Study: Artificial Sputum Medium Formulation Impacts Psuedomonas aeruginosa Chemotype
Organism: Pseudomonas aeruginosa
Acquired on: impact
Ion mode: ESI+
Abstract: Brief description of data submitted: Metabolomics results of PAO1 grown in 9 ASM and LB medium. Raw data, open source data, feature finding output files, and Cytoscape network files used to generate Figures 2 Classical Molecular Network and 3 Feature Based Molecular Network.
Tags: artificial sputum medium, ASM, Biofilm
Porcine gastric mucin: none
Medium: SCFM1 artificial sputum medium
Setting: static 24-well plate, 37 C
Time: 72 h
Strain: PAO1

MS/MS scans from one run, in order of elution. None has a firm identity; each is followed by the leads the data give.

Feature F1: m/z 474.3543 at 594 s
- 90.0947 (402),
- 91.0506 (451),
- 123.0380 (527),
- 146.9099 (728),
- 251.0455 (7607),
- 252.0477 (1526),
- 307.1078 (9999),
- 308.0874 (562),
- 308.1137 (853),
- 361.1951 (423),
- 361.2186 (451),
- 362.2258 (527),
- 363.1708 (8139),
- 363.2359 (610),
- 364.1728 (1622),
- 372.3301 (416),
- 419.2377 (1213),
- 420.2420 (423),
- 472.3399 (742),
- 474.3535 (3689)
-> Best ion formula, uncertain: C29H48NO4+. This scan alone may not settle the call. Much of the strong signal is not assigned to this ion.

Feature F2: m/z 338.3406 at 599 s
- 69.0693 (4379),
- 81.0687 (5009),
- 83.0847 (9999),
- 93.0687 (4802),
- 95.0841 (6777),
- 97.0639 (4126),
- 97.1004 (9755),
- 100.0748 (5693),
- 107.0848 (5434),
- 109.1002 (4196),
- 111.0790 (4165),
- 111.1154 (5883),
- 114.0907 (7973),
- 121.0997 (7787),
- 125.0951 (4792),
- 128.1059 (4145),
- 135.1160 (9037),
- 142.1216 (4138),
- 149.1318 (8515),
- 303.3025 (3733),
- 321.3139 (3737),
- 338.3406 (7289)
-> Likely formula C22H43NO ([M+H]+, ion C22H44NO+).
Peaks:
- m/z 69.0693 C5H9+
- m/z 81.0687 C6H9+
- m/z 83.0847 C6H11+
- m/z 93.0687 C7H9+
- m/z 95.0841 C7H11+
- m/z 97.0639 C6H9O+
- m/z 97.1004 C7H13+
- m/z 100.0748 C5H10NO+
- m/z 107.0848 C8H11+
- m/z 109.1002 C8H13+
- m/z 111.0790 C7H11O+
- m/z 111.1154 C8H15+
- m/z 114.0907 C6H12NO+
- m/z 121.0997 C9H13+
- m/z 125.0951 C8H13O+
- m/z 128.1059 C7H14NO+
- m/z 135.1160 C10H15+
- m/z 142.1216 C8H16NO+ (loss of C14H28)
- m/z 149.1318 C11H17+ (loss of C11H27NO)
- m/z 303.3025 C22H39+ (loss of H2O + NH3)
- m/z 321.3139 C22H41O+ (loss of NH3)
- m/z 338.3406 precursor

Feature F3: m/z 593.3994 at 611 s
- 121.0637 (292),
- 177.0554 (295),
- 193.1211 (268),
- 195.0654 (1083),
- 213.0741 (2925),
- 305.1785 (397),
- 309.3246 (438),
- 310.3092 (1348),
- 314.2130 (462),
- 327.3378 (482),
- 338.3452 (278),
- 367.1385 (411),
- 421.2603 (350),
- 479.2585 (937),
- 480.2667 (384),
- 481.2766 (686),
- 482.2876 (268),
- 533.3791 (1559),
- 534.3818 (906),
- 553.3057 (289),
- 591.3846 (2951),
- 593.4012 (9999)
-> Best ion formula, uncertain: C32H58NaO8+.

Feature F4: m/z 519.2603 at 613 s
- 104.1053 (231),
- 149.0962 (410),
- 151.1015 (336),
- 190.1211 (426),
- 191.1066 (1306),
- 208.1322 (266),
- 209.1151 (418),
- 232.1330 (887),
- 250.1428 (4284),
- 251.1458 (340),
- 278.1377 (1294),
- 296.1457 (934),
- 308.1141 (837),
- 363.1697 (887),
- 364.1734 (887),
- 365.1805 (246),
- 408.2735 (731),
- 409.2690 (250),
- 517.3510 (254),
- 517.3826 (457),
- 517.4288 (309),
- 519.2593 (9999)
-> Fragments with one fitting formula: 149.0962 C10H13O+.

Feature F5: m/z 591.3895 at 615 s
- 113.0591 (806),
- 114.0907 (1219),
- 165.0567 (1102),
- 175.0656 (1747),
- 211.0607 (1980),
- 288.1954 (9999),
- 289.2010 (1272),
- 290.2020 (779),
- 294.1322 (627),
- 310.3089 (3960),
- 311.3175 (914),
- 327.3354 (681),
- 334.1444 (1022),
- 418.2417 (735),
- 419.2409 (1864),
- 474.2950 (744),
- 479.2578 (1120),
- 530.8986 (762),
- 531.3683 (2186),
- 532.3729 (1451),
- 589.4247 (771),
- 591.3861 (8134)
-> Precursor loses C2H4O2 to 531.3683.

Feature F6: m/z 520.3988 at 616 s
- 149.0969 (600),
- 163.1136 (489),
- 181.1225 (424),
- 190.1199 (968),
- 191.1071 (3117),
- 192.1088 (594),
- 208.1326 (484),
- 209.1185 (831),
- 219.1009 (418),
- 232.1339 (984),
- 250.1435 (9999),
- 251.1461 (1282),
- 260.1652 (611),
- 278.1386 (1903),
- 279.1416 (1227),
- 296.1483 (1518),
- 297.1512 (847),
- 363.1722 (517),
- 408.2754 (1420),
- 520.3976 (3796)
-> Best ion formula, uncertain: C28H58NO5S+. This scan alone may not settle the call.

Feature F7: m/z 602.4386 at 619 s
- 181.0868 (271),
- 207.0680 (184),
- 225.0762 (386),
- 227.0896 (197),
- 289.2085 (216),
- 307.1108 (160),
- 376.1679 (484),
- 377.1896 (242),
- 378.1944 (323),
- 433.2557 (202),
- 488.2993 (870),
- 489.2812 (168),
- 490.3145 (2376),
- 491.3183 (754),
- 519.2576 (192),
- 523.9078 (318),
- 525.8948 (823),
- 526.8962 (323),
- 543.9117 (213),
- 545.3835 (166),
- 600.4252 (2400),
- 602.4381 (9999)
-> Best ion formula, uncertain: C34H61NNaO6+. This scan alone may not settle the call.

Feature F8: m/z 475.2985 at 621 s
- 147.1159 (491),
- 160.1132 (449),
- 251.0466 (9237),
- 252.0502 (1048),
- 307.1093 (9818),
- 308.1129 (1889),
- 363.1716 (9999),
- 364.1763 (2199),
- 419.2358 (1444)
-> Likely formula C28H43O4P ([M+H]+, ion C28H44O4P+).
Peaks:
- m/z 147.1159 C11H15+
- m/z 307.1093 C16H20O4P+ (loss of C12H24)
- m/z 363.1716 C20H28O4P+ (loss of C8H16)
- m/z 419.2358 C24H36O4P+ (loss of C4H8)
Possible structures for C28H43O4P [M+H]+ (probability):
- 0.30 bis(2,4-ditert-butylphenyl) hydrogen phosphate, CC(C)(C)c1ccc(OP(=O)(O)Oc2ccc(C(C)(C)C)cc2C(C)(C)C)c(C(C)(C)C)c1
- 0.07 bis(2,6-ditert-butylphenyl) hydrogen phosphate, CC(C)(C)c1cccc(C(C)(C)C)c1OP(=O)(O)Oc1c(C(C)(C)C)cccc1C(C)(C)C
- 0.04 CC(C)(C)CC(C)(C)c1ccc(OP(=O)(O)Oc2ccc(C(C)(C)CC(C)(C)C)cc2)cc1
- 0.03 bis(3,5-ditert-butylphenyl) hydrogen phosphate, CC(C)(C)c1cc(OP(=O)(O)Oc2cc(C(C)(C)C)cc(C(C)(C)C)c2)cc(C(C)(C)C)c1
- 0.56 something else
